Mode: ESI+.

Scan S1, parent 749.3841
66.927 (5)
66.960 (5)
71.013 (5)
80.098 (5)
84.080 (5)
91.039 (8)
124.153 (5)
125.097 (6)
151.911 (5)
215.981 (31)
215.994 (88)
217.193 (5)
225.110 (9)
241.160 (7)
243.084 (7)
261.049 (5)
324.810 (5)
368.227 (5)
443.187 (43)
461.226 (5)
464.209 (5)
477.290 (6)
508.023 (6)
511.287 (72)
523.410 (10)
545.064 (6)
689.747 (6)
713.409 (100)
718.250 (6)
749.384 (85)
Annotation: Neutral losses: HCl to 713.409. By mass alone: 125.097 C8H13O+, 91.039 C3H7O3+. No formula scored well. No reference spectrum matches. Retention 605 s.

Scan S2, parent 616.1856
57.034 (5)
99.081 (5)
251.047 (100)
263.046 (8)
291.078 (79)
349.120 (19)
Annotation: [M+NH4]+ of C30H32O9P2; a weak lead is CC(COP(=O)(Oc1ccccc1)Oc1ccccc1)OC(C)COP(=O)(Oc1ccccc1)Oc1ccccc1 or something close to it. (p = 0.51). Retention 613 s.
Fragment ions: 57.034 = C3H5O+; 99.081 = C6H11O+; 251.047 = C12H12O4P+; 263.046 = C13H12O4P+; 291.078 = C15H16O4P+; 349.120 = C18H22O5P+
Chance of each structure for C30H32O9P2 [M+NH4]+: CC(COP(=O)(Oc1ccccc1)Oc1ccccc1)OC(C)COP(=O)(Oc1ccccc1)Oc1ccccc1: 0.11; O=P(OCCCOCCCOP(=O)(Oc1ccccc1)Oc1ccccc1)(Oc1ccccc1)Oc1ccccc1 (in silico): 0.08; CC(COCC(C)OP(=O)(Oc1ccccc1)Oc1ccccc1)OP(=O)(Oc1ccccc1)Oc1ccccc1 (in silico): 0.07; something else: 0.74

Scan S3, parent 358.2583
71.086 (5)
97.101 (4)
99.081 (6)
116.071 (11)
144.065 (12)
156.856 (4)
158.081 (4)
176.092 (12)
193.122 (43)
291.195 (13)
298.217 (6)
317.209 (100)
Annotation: Best ion formula, uncertain: C19H36NO5+. A better scan would help confirm this. Retention 616 s.

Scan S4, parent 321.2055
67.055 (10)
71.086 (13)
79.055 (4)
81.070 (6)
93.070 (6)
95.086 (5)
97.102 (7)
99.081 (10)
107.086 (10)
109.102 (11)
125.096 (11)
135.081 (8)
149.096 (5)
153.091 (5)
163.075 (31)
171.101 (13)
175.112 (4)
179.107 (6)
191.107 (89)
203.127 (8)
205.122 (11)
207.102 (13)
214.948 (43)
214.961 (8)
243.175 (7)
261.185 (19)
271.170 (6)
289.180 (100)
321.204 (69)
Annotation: Neutral losses: CH4O to 289.180, C2H4O2 to 261.185. By mass alone: 171.101 C9H15O3+, 135.081 C9H11O+, 125.096 C8H13O+, 109.102 C8H13+, 107.086 C8H11+, 99.081 C6H11O+, 97.102 C7H13+, 93.070 C7H9+, 81.070 C6H9+. No formula scored well. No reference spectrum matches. Retention 618 s.

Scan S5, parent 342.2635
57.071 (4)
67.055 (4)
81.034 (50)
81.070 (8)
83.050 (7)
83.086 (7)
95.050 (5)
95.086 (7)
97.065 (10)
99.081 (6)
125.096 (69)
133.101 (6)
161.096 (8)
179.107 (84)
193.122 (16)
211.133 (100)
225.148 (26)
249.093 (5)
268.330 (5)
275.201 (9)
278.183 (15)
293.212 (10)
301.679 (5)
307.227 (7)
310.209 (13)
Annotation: Tentatively the lipid FA 18:3;O2 methyl ester (C19H32O4, [M+NH4]+). (p = 0.67). Retention 619 s.
Fragment ions: 57.071 = C4H9+; 67.055 = C5H7+; 81.034 = C5H5O+; 81.070 = C6H9+; 83.050 = C5H7O+; 83.086 = C6H11+; 95.050 = C6H7O+; 95.086 = C7H11+; 97.065 = C6H9O+; 99.081 = C6H11O+; 125.096 = C8H13O+; 133.101 = C10H13+; 161.096 = C11H13O+; 179.107 = C11H15O2+; 211.133 = C12H19O3+; 225.148 = C13H21O3+; 275.201 = C18H27O2+; 293.212 = C18H29O3+; 307.227 = C19H31O3+

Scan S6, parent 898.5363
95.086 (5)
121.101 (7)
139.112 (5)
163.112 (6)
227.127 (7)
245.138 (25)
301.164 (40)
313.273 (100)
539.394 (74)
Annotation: Likely formula C43H76O18 ([M+NH4]+, ion C43H80NO18+). (p = 0.79). Retention 619 s.
Fragment ions: 95.086 = C7H11+; 121.101 = C9H13+; 139.112 = C9H15O+; 163.112 = C11H15O+; 227.127 = C12H19O4+; 245.138 = C12H21O5+; 301.164 = C15H25O6+; 313.273 = C19H37O3+; 539.394 = C31H55O7+

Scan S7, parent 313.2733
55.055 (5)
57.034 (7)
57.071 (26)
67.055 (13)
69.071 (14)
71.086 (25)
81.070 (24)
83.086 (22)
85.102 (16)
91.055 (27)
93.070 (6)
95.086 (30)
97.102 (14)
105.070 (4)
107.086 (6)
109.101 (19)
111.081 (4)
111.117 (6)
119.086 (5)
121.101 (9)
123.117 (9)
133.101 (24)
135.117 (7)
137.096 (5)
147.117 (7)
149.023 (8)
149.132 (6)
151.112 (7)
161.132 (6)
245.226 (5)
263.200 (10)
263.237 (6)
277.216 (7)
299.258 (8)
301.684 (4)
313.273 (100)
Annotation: Probably MG 16:0, C19H38O4, as [M+H-H2O]+. (p = 0.76). Retention 620 s.
Fragment ions: 55.055 = C4H7+; 57.034 = C3H5O+; 57.071 = C4H9+; 67.055 = C5H7+; 69.071 = C5H9+; 71.086 = C5H11+; 81.070 = C6H9+; 83.086 = C6H11+; 85.102 = C6H13+; 91.055 = C7H7+; 93.070 = C7H9+; 95.086 = C7H11+; 97.102 = C7H13+; 105.070 = C8H9+; 107.086 = C8H11+; 109.101 = C8H13+; 111.081 = C7H11O+; 111.117 = C8H15+; 119.086 = C9H11+; 121.101 = C9H13+; 123.117 = C9H15+; 133.101 = C10H13+; 135.117 = C10H15+; 137.096 = C9H13O+; 147.117 = C11H15+; 149.132 = C11H17+; 151.112 = C10H15O+; 161.132 = C12H17+; 245.226 = C18H29+; 263.237 = C18H31O+; 299.258 = C18H35O3+; 313.273 = C19H37O3+ (precursor)

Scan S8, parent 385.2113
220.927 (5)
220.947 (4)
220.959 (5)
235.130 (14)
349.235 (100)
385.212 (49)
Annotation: Likely formula C19H35ClO4 ([M+Na]+, ion C19H35ClNaO4+). Class: Fatty Acyls. (p = 0.83). Retention 620 s.
Fragment ions: 235.130 = C12H20NaO3+; 349.235 = C19H34NaO4+; 385.212 = C19H35ClNaO4+ (precursor)

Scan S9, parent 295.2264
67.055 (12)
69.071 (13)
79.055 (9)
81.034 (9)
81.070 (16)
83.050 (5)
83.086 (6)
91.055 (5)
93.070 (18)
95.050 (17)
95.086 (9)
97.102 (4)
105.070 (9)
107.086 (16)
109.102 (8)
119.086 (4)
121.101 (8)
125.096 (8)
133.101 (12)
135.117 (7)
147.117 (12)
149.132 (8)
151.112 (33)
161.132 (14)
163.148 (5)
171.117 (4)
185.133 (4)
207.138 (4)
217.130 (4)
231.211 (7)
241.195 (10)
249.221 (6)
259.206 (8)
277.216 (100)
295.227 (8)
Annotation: Tentatively the lipid FA 18:3;O (C18H30O3, [M+H]+). (p = 0.56). Retention 621 s.
Fragment ions: 67.055 = C5H7+; 69.071 = C5H9+; 79.055 = C6H7+; 81.034 = C5H5O+; 81.070 = C6H9+; 83.050 = C5H7O+; 83.086 = C6H11+; 91.055 = C7H7+; 93.070 = C7H9+; 95.050 = C6H7O+; 95.086 = C7H11+; 97.102 = C7H13+; 105.070 = C8H9+; 107.086 = C8H11+; 109.102 = C8H13+; 119.086 = C9H11+; 121.101 = C9H13+; 125.096 = C8H13O+; 133.101 = C10H13+; 135.117 = C10H15+; 147.117 = C11H15+; 149.132 = C11H17+; 151.112 = C10H15O+; 161.132 = C12H17+; 163.148 = C12H19+; 207.138 = C13H19O2+; 231.211 = C17H27+; 241.195 = C18H25+; 249.221 = C17H29O+; 259.206 = C18H27O+; 277.216 = C18H29O2+; 295.227 = C18H31O3+ (precursor)

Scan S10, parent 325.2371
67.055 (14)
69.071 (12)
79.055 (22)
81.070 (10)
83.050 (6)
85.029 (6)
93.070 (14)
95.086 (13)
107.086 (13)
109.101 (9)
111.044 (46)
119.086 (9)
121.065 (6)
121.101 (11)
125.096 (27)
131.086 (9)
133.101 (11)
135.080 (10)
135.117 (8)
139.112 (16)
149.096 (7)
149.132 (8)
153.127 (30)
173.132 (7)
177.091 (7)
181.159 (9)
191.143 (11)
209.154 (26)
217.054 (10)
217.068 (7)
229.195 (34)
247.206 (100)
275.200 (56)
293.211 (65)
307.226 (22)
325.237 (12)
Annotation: Tentatively the lipid FA 18:3;O2 methyl ester (C19H32O4, [M+H]+). (p = 0.56). Retention 622 s.
Fragment ions: 67.055 = C5H7+; 69.071 = C5H9+; 79.055 = C6H7+; 81.070 = C6H9+; 83.050 = C5H7O+; 85.029 = C4H5O2+; 93.070 = C7H9+; 95.086 = C7H11+; 107.086 = C8H11+; 109.101 = C8H13+; 111.044 = C6H7O2+; 119.086 = C9H11+; 121.065 = C8H9O+; 121.101 = C9H13+; 125.096 = C8H13O+; 131.086 = C10H11+; 133.101 = C10H13+; 135.080 = C9H11O+; 135.117 = C10H15+; 139.112 = C9H15O+; 149.096 = C10H13O+; 149.132 = C11H17+; 153.127 = C10H17O+; 173.132 = C13H17+; 177.091 = C11H13O2+; 181.159 = C12H21O+; 191.143 = C13H19O+; 209.154 = C13H21O2+; 229.195 = C17H25+; 247.206 = C17H27O+; 275.200 = C18H27O2+; 293.211 = C18H29O3+; 307.226 = C19H31O3+; 325.237 = C19H33O4+ (precursor)

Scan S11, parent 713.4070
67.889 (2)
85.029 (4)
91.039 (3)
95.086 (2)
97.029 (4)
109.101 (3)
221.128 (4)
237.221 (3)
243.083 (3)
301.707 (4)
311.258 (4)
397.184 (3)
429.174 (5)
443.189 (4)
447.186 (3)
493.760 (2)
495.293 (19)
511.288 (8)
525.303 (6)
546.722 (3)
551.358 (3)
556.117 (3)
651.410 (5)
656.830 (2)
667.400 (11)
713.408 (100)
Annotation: Likely formula C35H62O13 ([M+Na]+, ion C35H62NaO13+). A better scan would help confirm this. (p = 0.77). Retention 623 s.
Fragment ions: 85.029 = C4H5O2+; 91.039 = C3H7O3+; 95.086 = C7H11+; 97.029 = C5H5O2+; 109.101 = C8H13+; 237.221 = C16H29O+; 311.258 = C19H35O3+; 397.184 = C18H30NaO8+; 429.174 = C18H30NaO10+; 443.189 = C19H32NaO10+; 447.186 = C20H31O11+; 495.293 = C25H44NaO8+; 511.288 = C25H44NaO9+; 551.358 = C29H52NaO8+; 651.410 = C34H60NaO10+; 713.408 = C35H62NaO13+ (precursor)

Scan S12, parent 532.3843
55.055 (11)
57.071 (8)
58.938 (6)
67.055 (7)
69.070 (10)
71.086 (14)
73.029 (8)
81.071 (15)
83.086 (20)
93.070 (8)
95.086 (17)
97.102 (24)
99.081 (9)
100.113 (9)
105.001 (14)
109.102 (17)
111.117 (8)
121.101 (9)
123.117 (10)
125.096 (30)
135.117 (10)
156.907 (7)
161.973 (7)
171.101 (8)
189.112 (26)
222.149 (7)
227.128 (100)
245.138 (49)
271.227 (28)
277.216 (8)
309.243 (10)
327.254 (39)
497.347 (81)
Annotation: Best ion formula, uncertain: C28H54NO8+. Retention 624 s.
Fragment ions: 55.055 = C4H7+; 57.071 = C4H9+; 67.055 = C5H7+; 69.070 = C5H9+; 71.086 = C5H11+; 73.029 = C3H5O2+; 81.071 = C6H9+; 83.086 = C6H11+; 93.070 = C7H9+; 95.086 = C7H11+; 97.102 = C7H13+; 99.081 = C6H11O+; 109.102 = C8H13+; 111.117 = C8H15+; 121.101 = C9H13+; 123.117 = C9H15+; 125.096 = C8H13O+; 135.117 = C10H15+; 171.101 = C9H15O3+; 189.112 = C9H17O4+; 222.149 = C13H20NO2+; 227.128 = C12H19O4+; 245.138 = C12H21O5+; 271.227 = C16H31O3+; 277.216 = C18H29O2+; 309.243 = C19H33O3+; 327.254 = C19H35O4+; 497.347 = C28H49O7+

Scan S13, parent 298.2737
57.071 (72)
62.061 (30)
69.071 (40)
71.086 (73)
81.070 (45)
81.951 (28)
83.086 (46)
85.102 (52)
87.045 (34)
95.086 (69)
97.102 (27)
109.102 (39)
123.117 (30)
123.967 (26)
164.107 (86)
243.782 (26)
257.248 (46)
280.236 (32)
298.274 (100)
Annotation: The ion is C18H36NO2+. (p = 0.99). Retention 625 s.
Fragment ions: 57.071 = C4H9+; 62.061 = C2H8NO+; 69.071 = C5H9+; 71.086 = C5H11+; 81.070 = C6H9+; 83.086 = C6H11+; 85.102 = C6H13+; 87.045 = C4H7O2+; 95.086 = C7H11+; 97.102 = C7H13+; 109.102 = C8H13+; 123.117 = C9H15+; 257.248 = C16H33O2+; 298.274 = C18H36NO2+ (precursor)

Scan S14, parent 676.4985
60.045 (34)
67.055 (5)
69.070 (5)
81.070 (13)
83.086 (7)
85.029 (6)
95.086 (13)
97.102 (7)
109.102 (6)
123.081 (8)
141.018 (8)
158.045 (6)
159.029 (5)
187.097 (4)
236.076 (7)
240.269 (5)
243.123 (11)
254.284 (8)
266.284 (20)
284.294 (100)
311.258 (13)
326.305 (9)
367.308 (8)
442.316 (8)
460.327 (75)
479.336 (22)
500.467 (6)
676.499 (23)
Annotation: Likely formula C36H69NO10 ([M+H]+, ion C36H70NO10+). (p = 0.74). Retention 625 s.
Fragment ions: 60.045 = C2H6NO+; 67.055 = C5H7+; 69.070 = C5H9+; 81.070 = C6H9+; 83.086 = C6H11+; 85.029 = C4H5O2+; 95.086 = C7H11+; 97.102 = C7H13+; 109.102 = C8H13+; 123.081 = C8H11O+; 141.018 = C6H5O4+; 158.045 = C6H8NO4+; 159.029 = C6H7O5+; 187.097 = C9H15O4+; 236.076 = C8H14NO7+; 240.269 = C16H34N+; 243.123 = C12H19O5+; 254.284 = C17H36N+; 266.284 = C18H36N+; 284.294 = C18H38NO+; 311.258 = C19H35O3+; 326.305 = C20H40NO2+; 442.316 = C24H44NO6+; 460.327 = C24H46NO7+; 500.467 = C30H62NO4+; 676.499 = C36H70NO10+ (precursor)

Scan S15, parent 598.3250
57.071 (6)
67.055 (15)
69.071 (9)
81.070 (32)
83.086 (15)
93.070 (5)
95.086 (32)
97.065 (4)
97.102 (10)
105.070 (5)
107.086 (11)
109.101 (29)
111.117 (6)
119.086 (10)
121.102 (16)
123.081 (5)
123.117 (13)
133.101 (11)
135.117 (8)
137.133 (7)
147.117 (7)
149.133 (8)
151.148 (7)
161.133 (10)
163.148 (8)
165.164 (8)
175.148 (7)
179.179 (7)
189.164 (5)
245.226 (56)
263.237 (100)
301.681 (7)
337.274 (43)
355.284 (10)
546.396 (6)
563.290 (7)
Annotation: Tentatively the lipid SQMG 18:2 (C27H48O11S, [M+NH4]+). (p = 0.57). Retention 629 s.
Fragment ions: 57.071 = C4H9+; 67.055 = C5H7+; 69.071 = C5H9+; 81.070 = C6H9+; 83.086 = C6H11+; 93.070 = C7H9+; 95.086 = C7H11+; 97.065 = C6H9O+; 97.102 = C7H13+; 105.070 = C8H9+; 107.086 = C8H11+; 109.101 = C8H13+; 111.117 = C8H15+; 119.086 = C9H11+; 121.102 = C9H13+; 123.081 = C8H11O+; 123.117 = C9H15+; 133.101 = C10H13+; 135.117 = C10H15+; 137.133 = C10H17+; 147.117 = C11H15+; 149.133 = C11H17+; 151.148 = C11H19+; 161.133 = C12H17+; 163.148 = C12H19+; 165.164 = C12H21+; 175.148 = C13H19+; 179.179 = C13H23+; 189.164 = C14H21+; 245.226 = C18H29+; 263.237 = C18H31O+; 337.274 = C21H37O3+; 355.284 = C21H39O4+; 563.290 = C27H47O10S+

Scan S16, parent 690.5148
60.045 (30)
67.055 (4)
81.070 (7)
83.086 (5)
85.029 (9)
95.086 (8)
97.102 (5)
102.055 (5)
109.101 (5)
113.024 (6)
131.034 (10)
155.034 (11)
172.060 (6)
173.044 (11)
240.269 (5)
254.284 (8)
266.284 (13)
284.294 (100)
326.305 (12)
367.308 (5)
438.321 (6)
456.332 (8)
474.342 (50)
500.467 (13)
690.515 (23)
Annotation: Ranked ion formulas (unconfirmed): C37H72NO10+ 0.90. The first would be C37H71NO10 as [M+H]+. Under C37H72NO10+: peaks explained: 500.467 C30H62NO4+, 474.342 C25H48NO7+, 456.332 C25H46NO6+, 326.305 C20H40NO2+, 284.294 C18H38NO+, 266.284 C18H36N+, 254.284 C17H36N+, 240.269 C16H34N+, 173.044 C7H9O5+, 172.060 C7H10NO4+, 155.034 C7H7O4+, 131.034 C5H7O4+, 113.024 C5H5O3+, 109.101 C8H13+, 102.055 C4H8NO2+, 97.102 C7H13+, 95.086 C7H11+, 85.029 C4H5O2+, 83.086 C6H11+, 81.070 C6H9+, 67.055 C5H7+, 60.045 C2H6NO+. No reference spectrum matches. Retention 629 s.

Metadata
Source given for the study: environmental samples
Study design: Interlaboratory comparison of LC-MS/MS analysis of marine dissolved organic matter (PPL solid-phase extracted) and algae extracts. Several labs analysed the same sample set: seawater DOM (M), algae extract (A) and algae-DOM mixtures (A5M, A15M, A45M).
Method: laboratory 8
Extract: PPL solid-phase extraction
Material: algae extract
Study: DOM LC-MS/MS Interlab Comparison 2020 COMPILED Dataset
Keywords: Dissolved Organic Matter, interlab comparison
